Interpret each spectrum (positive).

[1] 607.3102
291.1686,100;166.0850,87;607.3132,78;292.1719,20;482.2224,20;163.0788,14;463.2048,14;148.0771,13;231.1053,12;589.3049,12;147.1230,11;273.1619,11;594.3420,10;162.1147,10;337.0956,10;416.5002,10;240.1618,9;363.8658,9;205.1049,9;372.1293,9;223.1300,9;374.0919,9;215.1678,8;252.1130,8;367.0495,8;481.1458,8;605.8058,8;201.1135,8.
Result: Best ion formula, uncertain: C33H43N4O7+. This scan alone may not settle the call. (p = 0.78). It comes off at 4.1 min.
Fragment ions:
  147.1230 = C5H15N4O+
  166.0850 = C7H10N4O+•
  201.1135 = C11H13N4+
  252.1130 = C15H14N3O+
  291.1686 = C16H23N2O3+
  607.3132 = C33H43N4O7+ (precursor)

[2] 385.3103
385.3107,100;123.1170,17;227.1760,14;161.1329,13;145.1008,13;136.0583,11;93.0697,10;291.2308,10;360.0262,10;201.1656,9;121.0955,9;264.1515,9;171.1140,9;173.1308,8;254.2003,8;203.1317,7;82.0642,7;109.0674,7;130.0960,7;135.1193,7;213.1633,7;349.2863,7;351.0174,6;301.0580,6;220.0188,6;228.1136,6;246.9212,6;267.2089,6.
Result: Best ion formula, uncertain: C26H41O2+. It comes off at 4.4 min.

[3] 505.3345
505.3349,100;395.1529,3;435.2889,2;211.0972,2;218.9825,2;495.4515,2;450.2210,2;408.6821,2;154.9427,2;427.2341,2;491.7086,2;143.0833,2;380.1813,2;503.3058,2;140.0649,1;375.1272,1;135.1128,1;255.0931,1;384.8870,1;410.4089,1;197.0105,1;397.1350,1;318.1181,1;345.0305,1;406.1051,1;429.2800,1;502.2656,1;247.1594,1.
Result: Best ion formula, uncertain: C24H50NaO9+. This ion alone may not settle the call. It comes off at 4.2 min.

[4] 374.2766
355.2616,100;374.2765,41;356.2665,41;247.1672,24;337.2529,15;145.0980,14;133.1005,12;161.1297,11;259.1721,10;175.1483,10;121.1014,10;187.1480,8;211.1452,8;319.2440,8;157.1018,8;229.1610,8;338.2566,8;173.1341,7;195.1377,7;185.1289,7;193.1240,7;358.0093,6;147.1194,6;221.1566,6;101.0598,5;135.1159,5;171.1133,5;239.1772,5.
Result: Small ions: 135.1159 C10H15+, 133.1005 C10H13+, 121.1014 C9H13+, 101.0598 C5H9O2+. It comes off at 4.2 min.

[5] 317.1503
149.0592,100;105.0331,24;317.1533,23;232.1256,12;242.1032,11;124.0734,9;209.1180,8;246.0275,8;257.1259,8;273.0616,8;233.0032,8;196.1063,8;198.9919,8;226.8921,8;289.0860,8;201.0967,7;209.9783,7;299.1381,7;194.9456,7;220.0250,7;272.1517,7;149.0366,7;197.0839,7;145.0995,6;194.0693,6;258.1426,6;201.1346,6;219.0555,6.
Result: C17H21N2O4+; most likely C17H20N2O4 as [M+H]+. No structure assigned. (p = 0.80). It comes off at 3.9 min.
Fragment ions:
  105.0331 = C7H5O+
  149.0592 = C9H9O2+ (C8H12N2O2 lost)
  209.1180 = C12H17O3+ (C5H4N2O lost)
  299.1381 = C17H19N2O3+ (H2O lost)

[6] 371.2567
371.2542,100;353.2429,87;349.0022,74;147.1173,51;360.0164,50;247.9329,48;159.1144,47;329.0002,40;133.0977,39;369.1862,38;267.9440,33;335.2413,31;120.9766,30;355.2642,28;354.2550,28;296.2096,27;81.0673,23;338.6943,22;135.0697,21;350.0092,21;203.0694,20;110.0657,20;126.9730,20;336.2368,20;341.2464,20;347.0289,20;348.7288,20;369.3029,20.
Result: Neutral losses: CH2O to 341.2464. Small ions: 147.1173 C11H15+. It comes off at 3.9 min.

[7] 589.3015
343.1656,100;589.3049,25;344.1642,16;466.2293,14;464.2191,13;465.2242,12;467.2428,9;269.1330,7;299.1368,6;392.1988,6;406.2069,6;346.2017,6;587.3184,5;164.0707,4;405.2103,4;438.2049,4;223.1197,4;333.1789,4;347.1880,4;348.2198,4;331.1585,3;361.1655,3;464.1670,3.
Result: Tentatively C=CC1=C(C)C(CC2=NC(=Cc3[nH]c(CC4NC(=O)C(C)=C4CC)c(C)c3CCC(=O)O)C(CCC(=O)O)=C2C)NC1=O (C33H40N4O6, [M+H]+). (p = 0.54). It comes off at 4.1 min.
Possible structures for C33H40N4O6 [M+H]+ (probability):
  C=CC1=C(C)C(CC2=NC(=Cc3[nH]c(CC4NC(=O)C(C)=C4CC)c(C)c3CCC(=O)O)C(CCC(=O)O)=C2C)NC1=O, p=54%
  not listed, p=46%
Fragment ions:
  164.0707 = C9H10NO2+
  269.1330 = C21H17+
  343.1656 = C19H23N2O4+
  344.1642 = C23H22NO2+
  346.2017 = C20H28NO4+
  438.2049 = C29H28NO3+ (C4H13N3O3 lost)
  465.2242 = C26H31N3O5+•
  589.3049 = C33H41N4O6+ (precursor)

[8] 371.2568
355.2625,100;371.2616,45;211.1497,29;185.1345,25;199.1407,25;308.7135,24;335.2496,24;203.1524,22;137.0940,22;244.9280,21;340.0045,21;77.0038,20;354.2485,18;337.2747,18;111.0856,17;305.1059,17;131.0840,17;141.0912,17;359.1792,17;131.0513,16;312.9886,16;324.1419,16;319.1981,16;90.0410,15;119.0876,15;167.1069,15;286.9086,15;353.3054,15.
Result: Best ion formula, uncertain: C24H35O3+. This scan alone may not settle the call. Much of the strong signal is not assigned to this ion. It comes off at 4.2 min.

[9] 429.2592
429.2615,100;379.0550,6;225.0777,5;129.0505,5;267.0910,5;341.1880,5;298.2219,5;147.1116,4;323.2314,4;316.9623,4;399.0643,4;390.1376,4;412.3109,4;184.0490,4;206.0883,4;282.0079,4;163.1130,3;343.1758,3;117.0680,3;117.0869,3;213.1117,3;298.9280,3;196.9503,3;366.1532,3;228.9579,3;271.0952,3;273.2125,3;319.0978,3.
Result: Best ion formula, uncertain: C24H38NaO5+. This scan alone may not settle the call. It comes off at 4.3 min.

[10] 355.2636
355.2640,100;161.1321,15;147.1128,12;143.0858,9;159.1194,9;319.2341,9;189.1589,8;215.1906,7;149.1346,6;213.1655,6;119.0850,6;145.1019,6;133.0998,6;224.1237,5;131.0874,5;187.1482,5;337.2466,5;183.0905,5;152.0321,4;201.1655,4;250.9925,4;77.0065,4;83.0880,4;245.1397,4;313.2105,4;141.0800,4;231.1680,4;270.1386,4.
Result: Composition C24H35O2+; not identified further. Possibly formed in the source. It comes off at 4.2 min.

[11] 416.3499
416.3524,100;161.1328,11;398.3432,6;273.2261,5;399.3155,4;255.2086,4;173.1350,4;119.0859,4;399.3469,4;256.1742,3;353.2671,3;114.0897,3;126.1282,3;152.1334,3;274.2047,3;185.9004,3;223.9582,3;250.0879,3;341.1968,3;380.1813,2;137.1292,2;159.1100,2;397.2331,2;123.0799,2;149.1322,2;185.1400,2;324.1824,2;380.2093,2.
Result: Composition C27H46NO2+; not identified further. This scan alone may not settle the call. It comes off at 4.5 min.

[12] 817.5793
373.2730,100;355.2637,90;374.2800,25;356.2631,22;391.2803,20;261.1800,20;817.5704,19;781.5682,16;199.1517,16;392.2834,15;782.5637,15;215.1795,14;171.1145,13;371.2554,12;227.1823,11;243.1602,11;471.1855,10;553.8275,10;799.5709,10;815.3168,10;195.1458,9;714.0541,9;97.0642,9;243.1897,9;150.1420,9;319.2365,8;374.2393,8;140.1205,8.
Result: Composition C48H81O10+; not identified further. This scan alone may not settle the call. (p = 0.94). It comes off at 4.2 min.
Fragment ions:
  97.0642 = C6H9O+
  215.1795 = C16H23+
  355.2637 = C24H35O2+
  373.2730 = C24H37O3+
  374.2800 = C24H38O3+•
  799.5709 = C48H79O9+ (H2O lost)

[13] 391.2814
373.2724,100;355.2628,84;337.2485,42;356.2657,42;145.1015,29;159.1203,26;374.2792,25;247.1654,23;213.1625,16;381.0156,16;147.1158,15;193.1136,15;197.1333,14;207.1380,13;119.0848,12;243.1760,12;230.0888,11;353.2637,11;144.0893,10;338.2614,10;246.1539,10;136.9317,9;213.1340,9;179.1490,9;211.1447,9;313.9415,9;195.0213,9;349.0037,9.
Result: Neutral losses: 3 H2O to 337.2485. Small ions: 145.1015 C11H13+, 119.0848 C9H11+. It comes off at 4.2 min.

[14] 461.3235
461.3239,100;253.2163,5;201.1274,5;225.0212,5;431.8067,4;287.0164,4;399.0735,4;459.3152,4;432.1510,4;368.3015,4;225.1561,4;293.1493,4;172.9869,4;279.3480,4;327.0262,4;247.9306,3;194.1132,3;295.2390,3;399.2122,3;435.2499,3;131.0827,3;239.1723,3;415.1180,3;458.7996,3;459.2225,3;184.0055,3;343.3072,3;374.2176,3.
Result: Best ion formula, uncertain: C28H45O5+. This scan alone may not settle the call. It comes off at 4.5 min.

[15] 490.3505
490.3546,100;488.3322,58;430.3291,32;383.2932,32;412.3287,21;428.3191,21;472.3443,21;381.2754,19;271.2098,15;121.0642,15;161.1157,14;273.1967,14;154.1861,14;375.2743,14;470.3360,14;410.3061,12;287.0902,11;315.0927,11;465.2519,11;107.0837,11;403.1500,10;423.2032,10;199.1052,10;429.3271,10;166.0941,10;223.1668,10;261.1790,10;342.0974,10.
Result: Best ion formula, uncertain: C29H48NO5+. This scan alone may not settle the call. It comes off at 4.0 min.

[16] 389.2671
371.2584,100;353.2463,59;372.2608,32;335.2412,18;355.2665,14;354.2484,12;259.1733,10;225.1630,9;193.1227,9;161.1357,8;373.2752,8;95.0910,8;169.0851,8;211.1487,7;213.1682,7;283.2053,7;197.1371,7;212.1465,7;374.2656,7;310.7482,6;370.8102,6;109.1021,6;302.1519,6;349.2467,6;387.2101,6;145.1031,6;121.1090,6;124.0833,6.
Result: Best ion formula, uncertain: C24H37O4+. (p = 0.66). It comes off at 4.5 min.
Fragment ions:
  169.0851 = C9H13O3+
  193.1227 = C12H17O2+ (C12H20O2 lost)
  211.1487 = C16H19+ (C8H18O4 lost)
  225.1630 = C17H21+ (C7H16O4 lost)
  283.2053 = C20H27O+ (C4H10O3 lost)
  353.2463 = C24H33O2+ (2 H2O lost)
  371.2584 = C24H35O3+ (H2O lost)

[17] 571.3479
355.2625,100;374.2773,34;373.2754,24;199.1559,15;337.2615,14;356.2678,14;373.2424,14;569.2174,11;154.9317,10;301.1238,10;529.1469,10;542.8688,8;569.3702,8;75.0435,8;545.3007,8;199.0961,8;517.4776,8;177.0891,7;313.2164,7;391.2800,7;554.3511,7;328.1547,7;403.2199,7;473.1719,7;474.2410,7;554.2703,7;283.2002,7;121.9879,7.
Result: Composition C30H51O10+; not identified further. Much of the strong signal is not assigned to this ion. It comes off at 4.2 min.

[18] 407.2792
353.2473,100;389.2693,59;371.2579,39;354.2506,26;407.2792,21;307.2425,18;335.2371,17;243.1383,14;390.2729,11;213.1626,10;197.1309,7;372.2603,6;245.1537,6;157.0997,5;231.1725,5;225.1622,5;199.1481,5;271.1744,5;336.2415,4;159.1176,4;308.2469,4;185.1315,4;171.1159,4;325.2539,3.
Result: Tentatively 3-alpha-7-beta-12-keto, CC(CCC(=O)O)C1CCC2C3C(O)CC4CC(O)CCC4(C)C3CC(=O)C12C (C24H38O5, [M+H]+). Likely class: Steroids and steroid derivatives. (p = 0.57). It comes off at 4.3 min.
Possible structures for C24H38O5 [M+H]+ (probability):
  3-alpha-7-beta-12-keto, CC(CCC(=O)O)C1CCC2C3C(O)CC4CC(O)CCC4(C)C3CC(=O)C12C, p=57%
  3alpha,12beta-Dihydroxy-11-oxo-5beta-cholan-24-oic Acid, CC(CCC(=O)O)C1CCC2C3CCC4CC(O)CCC4(C)C3C(=O)C(O)C12C, p=5%
  CC(CCC(=O)O)C1CC(=O)C2C3CCC4CC(O)CCC4(C)C3CC(O)C12C, p=4%
  not listed, p=34%
Fragment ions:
  159.1176 = C12H15+
  185.1315 = C14H17+
  199.1481 = C15H19+
  213.1626 = C16H21+ (C8H18O5 lost)
  245.1537 = C16H21O2+ (C8H18O3 lost)
  307.2425 = C23H31+ (CH8O5 lost)
  335.2371 = C24H31O+ (H8O4 lost)
  353.2473 = C24H33O2+ (3 H2O lost)
  371.2579 = C24H35O3+ (2 H2O lost)
  389.2693 = C24H37O4+ (H2O lost)
  407.2792 = C24H39O5+ (precursor)

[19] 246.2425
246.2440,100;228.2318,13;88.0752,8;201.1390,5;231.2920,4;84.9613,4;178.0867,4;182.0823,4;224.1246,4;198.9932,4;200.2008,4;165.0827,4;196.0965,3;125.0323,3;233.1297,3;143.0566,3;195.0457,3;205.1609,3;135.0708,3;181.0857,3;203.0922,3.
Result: Neutral losses: H2O to 228.2318, C2H6O to 200.2008. Small ions: 88.0752 C4H10NO+. It comes off at 3.9 min.

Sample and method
Sample origin: Homo sapiens
Instrument: impact
Time: day 24
Clinical group: healthy
Extract: ethanol-water (9:1)
Material: feces
Method: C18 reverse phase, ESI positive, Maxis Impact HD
Data set: Malawi Legume Study
Keywords: Stool, metabolomics
